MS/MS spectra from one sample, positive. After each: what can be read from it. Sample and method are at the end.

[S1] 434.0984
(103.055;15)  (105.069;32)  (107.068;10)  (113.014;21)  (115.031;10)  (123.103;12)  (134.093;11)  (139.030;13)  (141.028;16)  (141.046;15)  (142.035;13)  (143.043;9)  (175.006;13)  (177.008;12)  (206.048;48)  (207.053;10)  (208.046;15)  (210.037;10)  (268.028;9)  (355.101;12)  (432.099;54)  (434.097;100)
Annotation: Small ions: 105.069 C8H9+, 103.055 C8H7+. Elutes at 207 s.

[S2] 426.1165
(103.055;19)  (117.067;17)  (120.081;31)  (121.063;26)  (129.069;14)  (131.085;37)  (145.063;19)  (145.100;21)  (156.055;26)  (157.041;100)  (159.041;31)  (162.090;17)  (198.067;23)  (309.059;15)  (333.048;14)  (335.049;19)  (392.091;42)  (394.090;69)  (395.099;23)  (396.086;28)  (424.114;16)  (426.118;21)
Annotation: Neutral losses: CH4O to 394.090. Small ions: 156.055 C9H6N3+, 131.085 C10H11+, 129.069 C10H9+, 120.081 C8H10N+. Often a marker: 120.081 (phenylalanine immonium); isomers are possible. Elutes at 346 s.

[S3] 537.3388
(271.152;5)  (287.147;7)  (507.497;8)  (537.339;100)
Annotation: Ion formula probably C28H50NaO8+. Estimated probability 0.81. Elutes at 329 s.
Peak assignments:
- 537.339: C28H50NaO8+ (precursor)
- 287.147: C14H23O6+
- 271.152: C12H24NaO5+

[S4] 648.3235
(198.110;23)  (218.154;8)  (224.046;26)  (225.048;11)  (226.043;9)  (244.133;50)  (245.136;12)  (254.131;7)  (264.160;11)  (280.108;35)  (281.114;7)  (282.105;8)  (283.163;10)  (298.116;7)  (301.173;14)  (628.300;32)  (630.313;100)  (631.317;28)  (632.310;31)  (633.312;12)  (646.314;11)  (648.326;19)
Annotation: Neutral losses: H2O to 630.313. Elutes at 192 s.

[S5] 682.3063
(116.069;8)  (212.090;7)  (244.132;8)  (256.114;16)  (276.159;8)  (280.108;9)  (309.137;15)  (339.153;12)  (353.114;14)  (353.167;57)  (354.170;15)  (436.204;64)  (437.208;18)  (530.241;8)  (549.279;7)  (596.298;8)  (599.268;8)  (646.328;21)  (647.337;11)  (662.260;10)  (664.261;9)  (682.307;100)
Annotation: Neutral losses: HCl to 646.328. Elutes at 193 s.

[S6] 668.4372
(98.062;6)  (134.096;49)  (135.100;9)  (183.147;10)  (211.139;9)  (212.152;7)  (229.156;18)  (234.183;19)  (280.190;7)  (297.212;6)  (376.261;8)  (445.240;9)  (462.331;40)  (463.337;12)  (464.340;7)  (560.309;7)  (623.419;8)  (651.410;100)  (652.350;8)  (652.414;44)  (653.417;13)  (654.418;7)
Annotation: Neutral losses: NH3 to 651.410. Small ions: 134.096 C9H12N+. Elutes at 353 s.

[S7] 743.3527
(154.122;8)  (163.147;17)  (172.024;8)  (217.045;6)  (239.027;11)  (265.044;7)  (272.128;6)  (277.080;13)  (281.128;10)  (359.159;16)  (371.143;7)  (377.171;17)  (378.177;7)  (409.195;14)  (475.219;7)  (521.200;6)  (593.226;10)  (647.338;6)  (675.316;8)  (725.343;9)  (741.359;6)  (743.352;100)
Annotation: Ion formula probably C35H59N4O7S3+. Estimated probability 0.58. Elutes at 351 s.
Possible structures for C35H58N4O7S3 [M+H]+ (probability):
- Hoiamide d, CCCC(C)C(O)C(C)C(O)C(C)C(Cc1nc(C2=NC(C)(C3=NC(C)(C(=O)NC(C(C)CC)C(O)C(C)C(=O)O)CS3)CS2)cs1)OC, p=39%
- other, p=61%
Peak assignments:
- 743.352: C35H59N4O7S3+ (precursor)
- 725.343: C35H57N4O6S3+
- 675.316: C32H55N2O7S3+
- 647.338: C34H53N3O5S2+•
- 521.200: C27H37O6S2+
- 409.195: C21H33N2O2S2+
- 272.128: C16H18NO3+
- 163.147: C12H19+
- 154.122: C9H16NO+

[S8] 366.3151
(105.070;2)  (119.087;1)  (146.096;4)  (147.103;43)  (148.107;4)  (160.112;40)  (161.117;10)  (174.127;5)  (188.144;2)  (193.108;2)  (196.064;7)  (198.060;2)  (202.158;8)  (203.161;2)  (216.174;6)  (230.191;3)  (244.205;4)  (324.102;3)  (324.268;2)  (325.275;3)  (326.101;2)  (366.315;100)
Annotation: Ion C26H40N+, likely [M+H]+ of C26H39N; structure open. Estimated probability 0.77. Elutes at 361 s.
Peak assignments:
- 366.315: C26H40N+ (precursor)
- 324.268: C23H34N+
- 244.205: C17H26N+
- 230.191: C16H24N+
- 216.174: C15H22N+
- 202.158: C14H20N+
- 174.127: C12H16N+
- 160.112: C11H14N+
- 147.103: C10H13N+•
- 146.096: C10H12N+
- 105.070: C8H9+

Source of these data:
Species: Alcyonacea (coral)
MS platform: maXis 4G
Preparation in this study: Extracts analysed on a maXis 4G Q-TOF mass spectrometer.
Method: maXis 4G, LC-MS/MS
Material: coral extract
Project: SIO coral
Accession: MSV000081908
